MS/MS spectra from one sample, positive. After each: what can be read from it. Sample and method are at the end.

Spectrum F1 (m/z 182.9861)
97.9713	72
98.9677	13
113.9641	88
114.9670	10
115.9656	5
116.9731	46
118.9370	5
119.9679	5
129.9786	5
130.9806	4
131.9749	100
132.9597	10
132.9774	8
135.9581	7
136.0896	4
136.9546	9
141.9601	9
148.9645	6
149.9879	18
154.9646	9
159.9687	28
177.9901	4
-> Likely inorganic or metal-containing ion. RT 12.6 min.

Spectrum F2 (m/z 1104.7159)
140.0123	1
185.1313	1
226.9536	6
264.2679	3
265.2500	3
266.2549	2
282.2781	5
300.2889	6 [C18H38NO2+]
301.2947	2
310.1547	1
326.2667	3
664.6287	7 [C42H82NO4+]
665.6295	5
680.6512	2
682.5206	2
682.6349	100 [C42H84NO5+]
683.6366	45
684.6373	10
685.6633	2
700.6494	2
701.6501	2
942.6520	1
-> Tentatively MIPC-D (C24), CCCCCCCCCCCCCCCCCCCCCC(O)C(O)C(=O)NC(COP(=O)(O)OC1C(O)C(O)C(O)C(O)C1OC1OC(CO)C(O)C(O)C1O)C(O)C(O)CCCCCCCCCCCCCC or a related isomer (C54H106NO19P, [M+H]+). RT 12.3 min.
Possible structures for C54H106NO19P [M+H]+ (probability): 10% MIPC-D (C24), CCCCCCCCCCCCCCCCCCCCCC(O)C(O)C(=O)NC(COP(=O)(O)OC1C(O)C(O)C(O)C(O)C1OC1OC(CO)C(O)C(O)C1O)C(O)C(O)CCCCCCCCCCCCCC | 90% not listed

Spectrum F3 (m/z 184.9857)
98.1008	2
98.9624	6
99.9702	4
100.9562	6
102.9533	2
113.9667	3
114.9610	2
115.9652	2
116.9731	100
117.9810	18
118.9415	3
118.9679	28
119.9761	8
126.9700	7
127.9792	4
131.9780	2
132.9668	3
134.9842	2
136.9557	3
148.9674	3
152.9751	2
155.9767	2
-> Likely inorganic or metal-containing ion. RT 12.4 min.

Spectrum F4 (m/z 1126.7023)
185.0439	2
216.9237	7
218.9221	3
226.9544	14 [C3HNO11+•]
282.9850	4
283.0224	50
284.0267	4
430.2275	2
445.0739	100
446.0850	14
447.0763	6
627.2924	2
650.7809	2
704.6137	17
705.6355	10
706.6202	3
722.6209	3
776.1296	3
964.6476	15 [C48H96NNaO14P+]
965.6453	9
1123.1128	2
1126.6919	24 [C54H106NNaO19P+ (precursor)]
-> Tentative composition C54H106NNaO19P+. This scan alone may not settle the call. RT 12.3 min.
Possible structures for C54H106NO19P [M+Na]+ (probability): 16% MIPC-D (C24), CCCCCCCCCCCCCCCCCCCCCC(O)C(O)C(=O)NC(COP(=O)(O)OC1C(O)C(O)C(O)C(O)C1OC1OC(CO)C(O)C(O)C1O)C(O)C(O)CCCCCCCCCCCCCC | 84% not listed

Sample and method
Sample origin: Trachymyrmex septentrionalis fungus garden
Instrument: maXis
Extract: dichloromethane:methanol 2:1
Method: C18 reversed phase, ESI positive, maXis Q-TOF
Material: fungus garden
Project: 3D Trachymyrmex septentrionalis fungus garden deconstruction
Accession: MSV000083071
